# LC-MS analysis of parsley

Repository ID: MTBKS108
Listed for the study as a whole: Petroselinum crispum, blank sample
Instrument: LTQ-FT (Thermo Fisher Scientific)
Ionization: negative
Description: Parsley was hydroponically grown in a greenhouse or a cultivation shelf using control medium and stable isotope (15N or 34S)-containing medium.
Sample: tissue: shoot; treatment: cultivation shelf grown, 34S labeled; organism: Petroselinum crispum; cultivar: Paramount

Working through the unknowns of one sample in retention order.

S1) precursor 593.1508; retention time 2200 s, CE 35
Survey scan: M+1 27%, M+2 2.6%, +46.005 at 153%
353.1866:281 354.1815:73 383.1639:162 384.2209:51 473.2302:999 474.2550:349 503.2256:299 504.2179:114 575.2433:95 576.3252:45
Ion formula probably C27H29O15-. A better scan would help confirm this. Some main peaks are unassigned, so the spectrum may be mixed.

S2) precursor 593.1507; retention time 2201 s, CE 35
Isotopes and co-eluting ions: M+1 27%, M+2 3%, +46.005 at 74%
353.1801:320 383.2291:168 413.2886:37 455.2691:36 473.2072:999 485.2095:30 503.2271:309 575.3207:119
Ion formula probably C27H29O15-. A better scan would help confirm this. Some main peaks are unassigned, so the spectrum may be mixed.

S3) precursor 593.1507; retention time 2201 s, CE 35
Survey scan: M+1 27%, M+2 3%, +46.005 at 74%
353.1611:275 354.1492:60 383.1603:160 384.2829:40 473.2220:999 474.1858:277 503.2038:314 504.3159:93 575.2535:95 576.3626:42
Ion formula probably C27H29O15-. A better scan would help confirm this. Some main peaks are unassigned, so the spectrum may be mixed.

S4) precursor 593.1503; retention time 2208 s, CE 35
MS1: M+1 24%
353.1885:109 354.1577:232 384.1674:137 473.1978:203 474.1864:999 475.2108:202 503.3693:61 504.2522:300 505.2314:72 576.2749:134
Ion formula probably C27H29O15-. A better scan would help confirm this. Some main peaks are unassigned, so the spectrum may be mixed.

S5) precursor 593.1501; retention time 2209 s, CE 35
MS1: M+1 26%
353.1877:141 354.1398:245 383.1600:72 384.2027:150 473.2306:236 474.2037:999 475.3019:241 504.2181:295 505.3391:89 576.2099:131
Ion formula probably C27H29O15-. A better scan would help confirm this. Some main peaks are unassigned, so the spectrum may be mixed.

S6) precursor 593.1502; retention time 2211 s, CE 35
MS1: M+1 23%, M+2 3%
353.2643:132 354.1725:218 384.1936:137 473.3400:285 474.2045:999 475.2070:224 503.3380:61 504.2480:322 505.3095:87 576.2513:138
Ion formula probably C27H29O15-. A better scan would help confirm this. Some main peaks are unassigned, so the spectrum may be mixed.

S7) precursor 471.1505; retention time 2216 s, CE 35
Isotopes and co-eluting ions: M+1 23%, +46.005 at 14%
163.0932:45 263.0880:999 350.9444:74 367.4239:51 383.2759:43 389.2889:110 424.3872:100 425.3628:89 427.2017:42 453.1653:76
Ion formula probably C21H27O12-. Some main peaks are unassigned, so the spectrum may be mixed.

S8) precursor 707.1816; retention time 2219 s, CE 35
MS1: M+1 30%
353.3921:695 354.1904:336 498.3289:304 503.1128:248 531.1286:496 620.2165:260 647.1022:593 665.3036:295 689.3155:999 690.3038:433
Ion formula probably C32H35O18-. Some main peaks are unassigned, so the spectrum may be mixed.

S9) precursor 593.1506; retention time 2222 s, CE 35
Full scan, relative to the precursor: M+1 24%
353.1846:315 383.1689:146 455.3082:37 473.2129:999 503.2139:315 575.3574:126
Ion formula probably C27H29O15-. A better scan would help confirm this. Some main peaks are unassigned, so the spectrum may be mixed.

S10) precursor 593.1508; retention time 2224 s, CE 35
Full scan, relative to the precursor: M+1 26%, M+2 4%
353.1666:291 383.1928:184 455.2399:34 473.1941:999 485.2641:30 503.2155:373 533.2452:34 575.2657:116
Ion formula probably C27H29O15-. A better scan would help confirm this. Some main peaks are unassigned, so the spectrum may be mixed.

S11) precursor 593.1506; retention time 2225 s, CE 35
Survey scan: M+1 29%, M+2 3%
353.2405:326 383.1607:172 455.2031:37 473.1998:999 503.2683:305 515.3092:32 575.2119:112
Ion formula probably C27H29O15-. A better scan would help confirm this. Some main peaks are unassigned, so the spectrum may be mixed.

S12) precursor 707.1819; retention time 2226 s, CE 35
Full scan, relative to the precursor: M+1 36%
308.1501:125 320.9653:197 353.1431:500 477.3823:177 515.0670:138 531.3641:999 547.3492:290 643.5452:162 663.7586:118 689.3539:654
Ion formula probably C32H35O18-. Some main peaks are unassigned, so the spectrum may be mixed.

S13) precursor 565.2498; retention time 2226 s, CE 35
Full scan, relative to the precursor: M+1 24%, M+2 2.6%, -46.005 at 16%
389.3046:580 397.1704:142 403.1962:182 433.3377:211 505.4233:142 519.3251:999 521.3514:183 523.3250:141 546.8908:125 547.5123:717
Ion formula probably C25H41O14-. Some main peaks are unassigned, so the spectrum may be mixed.

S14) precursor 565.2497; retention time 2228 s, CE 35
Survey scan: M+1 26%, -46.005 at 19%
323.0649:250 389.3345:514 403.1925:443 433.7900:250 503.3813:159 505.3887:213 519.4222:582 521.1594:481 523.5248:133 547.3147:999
Ion formula probably C25H41O14-. Some main peaks are unassigned, so the spectrum may be mixed.

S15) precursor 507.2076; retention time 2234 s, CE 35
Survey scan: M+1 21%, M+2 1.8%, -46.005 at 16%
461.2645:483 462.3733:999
Ion formula probably C22H35O13-. A better scan would help confirm this. Some main peaks are unassigned, so the spectrum may be mixed.

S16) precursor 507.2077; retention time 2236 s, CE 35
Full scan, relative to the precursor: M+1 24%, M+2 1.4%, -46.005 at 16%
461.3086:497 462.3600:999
Ion formula probably C22H35O13-. A better scan would help confirm this. Some main peaks are unassigned, so the spectrum may be mixed.

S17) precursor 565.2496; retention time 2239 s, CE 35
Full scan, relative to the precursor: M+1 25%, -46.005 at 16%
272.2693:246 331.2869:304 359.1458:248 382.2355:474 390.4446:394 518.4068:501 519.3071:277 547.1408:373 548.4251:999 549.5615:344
Ion formula probably C25H41O14-. Some main peaks are unassigned, so the spectrum may be mixed.

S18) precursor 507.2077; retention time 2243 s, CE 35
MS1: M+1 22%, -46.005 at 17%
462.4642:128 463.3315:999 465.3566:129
Ion formula probably C22H35O13-. A better scan would help confirm this. Some main peaks are unassigned, so the spectrum may be mixed.

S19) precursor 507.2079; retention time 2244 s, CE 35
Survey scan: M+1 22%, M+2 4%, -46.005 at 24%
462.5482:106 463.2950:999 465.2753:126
Ion formula probably C22H35O13-. A better scan would help confirm this. Some main peaks are unassigned, so the spectrum may be mixed.

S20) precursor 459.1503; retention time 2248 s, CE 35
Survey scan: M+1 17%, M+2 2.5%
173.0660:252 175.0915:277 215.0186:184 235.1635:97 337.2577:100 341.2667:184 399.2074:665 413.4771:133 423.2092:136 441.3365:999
Ion formula probably C20H27O12-. A better scan would help confirm this. Some main peaks are unassigned, so the spectrum may be mixed.

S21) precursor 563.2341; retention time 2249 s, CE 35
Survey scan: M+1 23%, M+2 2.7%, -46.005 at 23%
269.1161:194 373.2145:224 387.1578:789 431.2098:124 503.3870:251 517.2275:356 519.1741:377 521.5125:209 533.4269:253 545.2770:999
Ion formula probably C25H39O14-. Some main peaks are unassigned, so the spectrum may be mixed.

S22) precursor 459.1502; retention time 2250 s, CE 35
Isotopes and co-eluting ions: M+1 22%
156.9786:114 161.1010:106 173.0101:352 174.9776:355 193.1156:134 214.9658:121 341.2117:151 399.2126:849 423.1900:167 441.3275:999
Ion formula probably C20H27O12-. Some main peaks are unassigned, so the spectrum may be mixed.

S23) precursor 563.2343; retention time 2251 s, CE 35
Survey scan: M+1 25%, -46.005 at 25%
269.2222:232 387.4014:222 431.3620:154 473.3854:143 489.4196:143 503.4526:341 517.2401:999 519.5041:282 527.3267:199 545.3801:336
Ion formula probably C25H39O14-. A better scan would help confirm this. Some main peaks are unassigned, so the spectrum may be mixed.

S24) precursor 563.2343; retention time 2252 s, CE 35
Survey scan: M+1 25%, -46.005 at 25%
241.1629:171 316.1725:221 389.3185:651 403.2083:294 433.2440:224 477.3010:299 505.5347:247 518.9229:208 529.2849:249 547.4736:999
Ion formula probably C25H39O14-. A better scan would help confirm this. Some main peaks are unassigned, so the spectrum may be mixed.

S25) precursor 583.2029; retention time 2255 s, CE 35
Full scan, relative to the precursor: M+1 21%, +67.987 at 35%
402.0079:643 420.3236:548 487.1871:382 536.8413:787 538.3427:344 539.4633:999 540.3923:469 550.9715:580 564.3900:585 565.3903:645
Ion formula probably C27H35O14-. A better scan would help confirm this. Some main peaks are unassigned, so the spectrum may be mixed.

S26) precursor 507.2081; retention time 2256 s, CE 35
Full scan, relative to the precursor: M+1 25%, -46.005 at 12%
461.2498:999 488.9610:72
Ion formula probably C22H35O13-. A better scan would help confirm this. Some main peaks are unassigned, so the spectrum may be mixed.

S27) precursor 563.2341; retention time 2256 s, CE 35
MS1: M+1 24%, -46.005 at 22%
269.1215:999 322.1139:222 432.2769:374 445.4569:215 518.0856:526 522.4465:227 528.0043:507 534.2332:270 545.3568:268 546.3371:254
Ion formula probably C25H39O14-. A better scan would help confirm this. Some main peaks are unassigned, so the spectrum may be mixed.

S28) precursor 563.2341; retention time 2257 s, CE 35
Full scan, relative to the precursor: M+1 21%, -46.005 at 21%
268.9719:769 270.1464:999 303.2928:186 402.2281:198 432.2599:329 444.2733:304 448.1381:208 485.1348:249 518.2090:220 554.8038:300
Ion formula probably C25H39O14-. A better scan would help confirm this. Some main peaks are unassigned, so the spectrum may be mixed.

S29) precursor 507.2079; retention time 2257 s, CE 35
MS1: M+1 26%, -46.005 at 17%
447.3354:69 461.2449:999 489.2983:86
Ion formula probably C22H35O13-. A better scan would help confirm this. Some main peaks are unassigned, so the spectrum may be mixed.

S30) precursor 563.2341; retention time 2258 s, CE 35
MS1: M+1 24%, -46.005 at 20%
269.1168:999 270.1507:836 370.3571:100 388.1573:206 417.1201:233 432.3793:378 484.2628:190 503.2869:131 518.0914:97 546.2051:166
Ion formula probably C25H39O14-. A better scan would help confirm this. Some main peaks are unassigned, so the spectrum may be mixed.
